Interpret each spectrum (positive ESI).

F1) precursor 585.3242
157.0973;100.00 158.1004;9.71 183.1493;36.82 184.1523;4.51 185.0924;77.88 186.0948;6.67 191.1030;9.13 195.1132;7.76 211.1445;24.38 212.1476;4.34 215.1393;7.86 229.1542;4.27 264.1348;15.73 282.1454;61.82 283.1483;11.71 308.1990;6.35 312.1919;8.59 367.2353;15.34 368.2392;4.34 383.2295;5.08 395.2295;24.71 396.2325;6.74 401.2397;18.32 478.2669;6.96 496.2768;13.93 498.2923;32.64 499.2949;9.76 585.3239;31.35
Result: No formula scored well. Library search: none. Retention time: 3.6 min.

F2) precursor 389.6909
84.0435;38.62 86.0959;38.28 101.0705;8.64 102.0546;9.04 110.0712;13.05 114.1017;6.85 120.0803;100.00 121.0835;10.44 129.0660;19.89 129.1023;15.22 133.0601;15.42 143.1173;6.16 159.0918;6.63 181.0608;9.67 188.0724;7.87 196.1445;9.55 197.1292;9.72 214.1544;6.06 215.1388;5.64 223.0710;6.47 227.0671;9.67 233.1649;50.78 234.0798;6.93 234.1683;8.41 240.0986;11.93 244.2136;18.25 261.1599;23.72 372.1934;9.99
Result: By mass alone: 129.1023 C6H13N2O+, 120.0803 C8H10N+, 114.1017 C5H12N3+, 102.0546 C4H8NO2+, 101.0705 C4H9N2O+, 86.0959 C5H12N+, 84.0435 C4H6NO+. Commonly read as 120.0803 (phenylalanine immonium), 86.0959 (leucine or isoleucine immonium), 84.0435 (glutamate or glutamine fragment), though other structures fit. No formula scored well. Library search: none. Retention time: 3.6 min.

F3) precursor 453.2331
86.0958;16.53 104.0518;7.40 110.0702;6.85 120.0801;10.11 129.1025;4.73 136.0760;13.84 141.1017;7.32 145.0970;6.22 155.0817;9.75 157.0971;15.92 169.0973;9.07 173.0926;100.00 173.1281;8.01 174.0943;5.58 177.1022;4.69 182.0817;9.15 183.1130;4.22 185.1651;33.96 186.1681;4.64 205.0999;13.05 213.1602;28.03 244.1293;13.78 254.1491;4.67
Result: By mass alone: 136.0760 C8H10NO+, 120.0801 C8H10N+, 110.0702 C5H8N3+, 86.0958 C5H12N+. Commonly read as 86.0958 (leucine or isoleucine immonium), though other structures fit. No formula scored well. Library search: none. Retention time: 3.5 min.

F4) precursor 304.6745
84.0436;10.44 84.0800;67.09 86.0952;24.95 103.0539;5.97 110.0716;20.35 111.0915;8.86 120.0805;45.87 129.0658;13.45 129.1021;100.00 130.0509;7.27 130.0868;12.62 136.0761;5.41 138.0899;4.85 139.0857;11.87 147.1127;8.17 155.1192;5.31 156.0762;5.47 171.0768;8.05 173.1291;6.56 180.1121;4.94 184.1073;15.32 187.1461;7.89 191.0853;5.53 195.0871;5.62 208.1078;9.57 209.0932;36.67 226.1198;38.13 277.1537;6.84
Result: By mass alone: 103.0539 C8H7+, 86.0952 C5H12N+, 84.0800 C5H10N+, 84.0436 C4H6NO+. Commonly read as 86.0952 (leucine or isoleucine immonium), 84.0800 (lysine or pipecolate immonium), though other structures fit. No formula scored well. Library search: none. Retention time: 3.4 min.

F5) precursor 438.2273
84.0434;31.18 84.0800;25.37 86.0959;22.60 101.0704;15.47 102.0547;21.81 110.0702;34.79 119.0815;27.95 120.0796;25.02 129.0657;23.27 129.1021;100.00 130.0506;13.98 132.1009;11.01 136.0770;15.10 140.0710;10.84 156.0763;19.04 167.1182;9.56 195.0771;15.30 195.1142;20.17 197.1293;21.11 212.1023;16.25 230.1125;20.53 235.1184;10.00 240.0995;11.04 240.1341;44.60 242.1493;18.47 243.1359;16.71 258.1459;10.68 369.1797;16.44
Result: By mass alone: 167.1182 C9H15N2O+, 140.0710 C7H10NO2+, 129.1021 C6H13N2O+, 120.0796 C8H10N+, 110.0702 C5H8N3+, 102.0547 C4H8NO2+, 101.0704 C4H9N2O+, 86.0959 C5H12N+, 84.0800 C5H10N+, 84.0434 C4H6NO+. Commonly read as 120.0796 (phenylalanine immonium), 110.0702 (histidine immonium), 86.0959 (leucine or isoleucine immonium), though other structures fit. No formula scored well. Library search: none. Retention time: 3.3 min.

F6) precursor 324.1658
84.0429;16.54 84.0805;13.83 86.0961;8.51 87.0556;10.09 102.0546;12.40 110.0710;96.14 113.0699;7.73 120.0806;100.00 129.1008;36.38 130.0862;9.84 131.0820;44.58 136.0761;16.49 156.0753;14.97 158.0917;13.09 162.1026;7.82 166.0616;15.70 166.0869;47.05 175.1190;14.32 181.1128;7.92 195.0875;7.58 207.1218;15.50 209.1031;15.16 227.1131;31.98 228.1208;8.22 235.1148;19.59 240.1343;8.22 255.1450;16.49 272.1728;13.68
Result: By mass alone: 158.0917 C6H12N3O2+, 130.0862 C6H12NO2+, 120.0806 C8H10N+, 113.0699 C5H9N2O+, 102.0546 C4H8NO2+, 87.0556 C3H7N2O+, 86.0961 C5H12N+, 84.0805 C5H10N+. Commonly read as 120.0806 (phenylalanine immonium), though other structures fit. No formula scored well. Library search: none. Retention time: 3.4 min.

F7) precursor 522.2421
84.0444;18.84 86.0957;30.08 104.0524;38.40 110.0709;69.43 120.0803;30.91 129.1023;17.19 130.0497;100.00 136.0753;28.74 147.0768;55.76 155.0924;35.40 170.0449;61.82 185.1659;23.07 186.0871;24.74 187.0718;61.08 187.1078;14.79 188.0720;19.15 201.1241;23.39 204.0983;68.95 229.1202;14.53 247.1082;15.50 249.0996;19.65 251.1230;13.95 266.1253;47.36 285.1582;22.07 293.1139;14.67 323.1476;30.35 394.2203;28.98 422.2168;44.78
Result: By mass alone: 130.0497 C5H8NO3+, 129.1023 C6H13N2O+, 120.0803 C8H10N+, 86.0957 C5H12N+, 84.0444 C4H6NO+. Commonly read as 120.0803 (phenylalanine immonium), 86.0957 (leucine or isoleucine immonium), 84.0444 (glutamate or glutamine fragment), though other structures fit. No formula scored well. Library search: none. Retention time: 3.8 min.

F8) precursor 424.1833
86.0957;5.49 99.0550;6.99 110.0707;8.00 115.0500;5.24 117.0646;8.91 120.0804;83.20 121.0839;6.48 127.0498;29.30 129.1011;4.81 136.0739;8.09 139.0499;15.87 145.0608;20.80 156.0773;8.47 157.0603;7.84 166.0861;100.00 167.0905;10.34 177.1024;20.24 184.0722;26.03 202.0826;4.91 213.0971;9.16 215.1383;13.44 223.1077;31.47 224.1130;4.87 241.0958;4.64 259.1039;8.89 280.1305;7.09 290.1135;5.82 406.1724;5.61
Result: [M+H]+ of C18H25N5O7; a weak lead is NCC(=O)NCC(=O)NC(CO)C(=O)NCC(=O)NC(Cc1ccccc1)C(=O)O or something close to it. Confidence 0.50. Retention time: 3.3 min.
Peak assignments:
- m/z 406.1724 C18H24N5O6+ (loss of H2O)
- m/z 290.1135 C14H16N3O4+ (loss of C4H10N2O3)
- m/z 259.1039 C9H15N4O5+ (loss of C9H11NO2)
- m/z 241.0958 C14H13N2O2+ (loss of C4H13N3O5)
- m/z 223.1077 C11H15N2O3+
- m/z 215.1383 C10H19N2O3+
- m/z 202.0826 C7H12N3O4+
- m/z 177.1024 C10H13N2O+
- m/z 166.0861 C9H12NO2+
- m/z 157.0603 C6H9N2O3+
- m/z 145.0608 C5H9N2O3+
- m/z 139.0499 C6H7N2O2+
- m/z 129.1011 C6H13N2O+
- m/z 127.0498 C5H7N2O2+
- m/z 120.0804 C8H10N+
- m/z 117.0646 C4H9N2O2+
- m/z 115.0500 C4H7N2O2+
- m/z 110.0707 C5H8N3+
- m/z 99.0550 C4H7N2O+
- m/z 86.0957 C5H12N+
Possible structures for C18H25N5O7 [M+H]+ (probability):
- NCC(=O)NCC(=O)NC(CO)C(=O)NCC(=O)NC(Cc1ccccc1)C(=O)O 0.34
- NC(Cc1ccccc1)C(=O)NCC(=O)NCC(=O)NCC(=O)NC(CO)C(=O)O 0.12
- other 0.54

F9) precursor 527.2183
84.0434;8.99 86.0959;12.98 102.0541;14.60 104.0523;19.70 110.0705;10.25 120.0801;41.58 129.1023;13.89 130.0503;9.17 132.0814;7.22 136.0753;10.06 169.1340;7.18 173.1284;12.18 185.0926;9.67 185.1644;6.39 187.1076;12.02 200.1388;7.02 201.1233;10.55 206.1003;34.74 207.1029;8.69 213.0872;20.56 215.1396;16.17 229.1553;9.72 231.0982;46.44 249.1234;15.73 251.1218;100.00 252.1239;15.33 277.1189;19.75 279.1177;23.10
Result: By mass alone: 169.1340 C9H17N2O+, 130.0503 C5H8NO3+, 129.1023 C6H13N2O+, 120.0801 C8H10N+, 110.0705 C5H8N3+, 102.0541 C4H8NO2+, 86.0959 C5H12N+, 84.0434 C4H6NO+. Commonly read as 120.0801 (phenylalanine immonium), though other structures fit. No formula scored well. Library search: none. Retention time: 3.7 min.

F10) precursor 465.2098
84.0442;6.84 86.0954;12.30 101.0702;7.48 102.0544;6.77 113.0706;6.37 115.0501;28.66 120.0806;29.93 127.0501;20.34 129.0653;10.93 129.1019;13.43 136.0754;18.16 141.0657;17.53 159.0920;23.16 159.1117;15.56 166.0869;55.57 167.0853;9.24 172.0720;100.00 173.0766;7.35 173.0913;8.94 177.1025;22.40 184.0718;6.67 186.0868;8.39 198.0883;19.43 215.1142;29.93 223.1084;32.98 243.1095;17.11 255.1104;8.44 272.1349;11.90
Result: By mass alone: 173.0913 C7H13N2O3+, 129.0653 C5H9N2O2+, 120.0806 C8H10N+, 113.0706 C5H9N2O+, 102.0544 C4H8NO2+, 101.0702 C4H9N2O+, 86.0954 C5H12N+, 84.0442 C4H6NO+. Commonly read as 120.0806 (phenylalanine immonium), though other structures fit. No formula scored well. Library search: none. Retention time: 3.5 min.

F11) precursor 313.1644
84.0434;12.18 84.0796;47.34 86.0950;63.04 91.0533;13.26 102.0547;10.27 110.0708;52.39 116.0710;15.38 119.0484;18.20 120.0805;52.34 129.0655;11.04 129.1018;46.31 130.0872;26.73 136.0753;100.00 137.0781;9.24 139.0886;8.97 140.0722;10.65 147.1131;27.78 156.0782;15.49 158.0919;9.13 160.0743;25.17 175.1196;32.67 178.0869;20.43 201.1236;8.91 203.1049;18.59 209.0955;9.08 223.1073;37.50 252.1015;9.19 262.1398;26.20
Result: By mass alone: 129.0655 C5H9N2O2+, 120.0805 C8H10N+, 116.0710 C5H10NO2+, 110.0708 C5H8N3+, 102.0547 C4H8NO2+, 91.0533 C7H7+, 84.0796 C5H10N+, 84.0434 C4H6NO+. Commonly read as 120.0805 (phenylalanine immonium), 110.0708 (histidine immonium), 84.0796 (lysine or pipecolate immonium), though other structures fit. No formula scored well. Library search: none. Retention time: 3.4 min.

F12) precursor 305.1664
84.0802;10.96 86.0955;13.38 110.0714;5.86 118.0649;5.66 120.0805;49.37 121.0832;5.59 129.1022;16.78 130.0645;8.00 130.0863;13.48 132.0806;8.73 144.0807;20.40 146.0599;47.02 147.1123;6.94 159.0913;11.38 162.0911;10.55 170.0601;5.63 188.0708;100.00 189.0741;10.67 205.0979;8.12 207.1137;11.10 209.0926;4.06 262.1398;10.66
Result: By mass alone: 159.0913 C10H11N2+, 147.1123 C6H15N2O2+, 144.0807 C10H10N+, 132.0806 C9H10N+, 130.0645 C9H8N+, 129.1022 C6H13N2O+, 120.0805 C8H10N+, 118.0649 C8H8N+, 86.0955 C5H12N+, 84.0802 C5H10N+. Commonly read as 120.0805 (phenylalanine immonium), though other structures fit. No formula scored well. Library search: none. Retention time: 3.6 min.

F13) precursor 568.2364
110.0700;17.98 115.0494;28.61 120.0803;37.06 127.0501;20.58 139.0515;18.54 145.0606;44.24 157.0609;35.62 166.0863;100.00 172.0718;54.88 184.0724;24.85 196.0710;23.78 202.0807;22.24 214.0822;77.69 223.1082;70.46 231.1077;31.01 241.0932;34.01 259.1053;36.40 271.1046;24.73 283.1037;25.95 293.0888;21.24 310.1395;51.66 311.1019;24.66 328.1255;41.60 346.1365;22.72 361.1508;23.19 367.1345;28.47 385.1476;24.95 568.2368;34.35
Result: By mass alone: 120.0803 C8H10N+, 115.0494 C4H7N2O2+. Commonly read as 120.0803 (phenylalanine immonium), though other structures fit. No formula scored well. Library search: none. Retention time: 3.3 min.

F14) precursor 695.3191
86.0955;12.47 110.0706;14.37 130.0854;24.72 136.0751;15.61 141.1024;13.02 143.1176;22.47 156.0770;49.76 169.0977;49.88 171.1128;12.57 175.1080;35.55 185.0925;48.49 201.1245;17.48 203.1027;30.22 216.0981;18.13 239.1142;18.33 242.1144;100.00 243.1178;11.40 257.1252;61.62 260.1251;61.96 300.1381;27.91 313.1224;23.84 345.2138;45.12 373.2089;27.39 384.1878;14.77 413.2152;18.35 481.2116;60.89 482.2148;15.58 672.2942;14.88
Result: By mass alone: 143.1176 C7H15N2O+, 141.1024 C7H13N2O+, 110.0706 C5H8N3+, 86.0955 C5H12N+. No formula scored well. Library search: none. Retention time: 3.7 min.

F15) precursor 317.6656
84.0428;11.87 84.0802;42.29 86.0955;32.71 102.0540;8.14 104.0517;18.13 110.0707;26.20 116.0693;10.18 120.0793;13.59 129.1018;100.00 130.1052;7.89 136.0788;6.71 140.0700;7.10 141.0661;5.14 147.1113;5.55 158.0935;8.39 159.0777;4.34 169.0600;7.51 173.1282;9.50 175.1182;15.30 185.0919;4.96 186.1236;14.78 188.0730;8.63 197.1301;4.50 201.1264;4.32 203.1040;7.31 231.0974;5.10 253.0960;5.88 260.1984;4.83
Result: By mass alone: 116.0693 C5H10NO2+, 110.0707 C5H8N3+, 102.0540 C4H8NO2+, 86.0955 C5H12N+, 84.0802 C5H10N+. Commonly read as 110.0707 (histidine immonium), 86.0955 (leucine or isoleucine immonium), 84.0802 (lysine or pipecolate immonium), though other structures fit. No formula scored well. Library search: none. Retention time: 3.4 min.

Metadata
Source: Kyphosus hawaiiensis
Instrument: maXis
Preparation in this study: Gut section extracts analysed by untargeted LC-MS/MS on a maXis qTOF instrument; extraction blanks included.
Study design: Untargeted metabolomics of gut sections from Kyphosus fish fed monodiets of seaweeds (Sargassum, Gracilaria or a mixture) in captivity, compared with wild-caught fish. The design compares diets and gut sections.
This injection: setting: wild-caught; treatment: wild diet; material: gut (foregut or midgut)
Data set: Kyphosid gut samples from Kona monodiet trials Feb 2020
Tags: fish, seaweed, digestion, metabolomics
Repository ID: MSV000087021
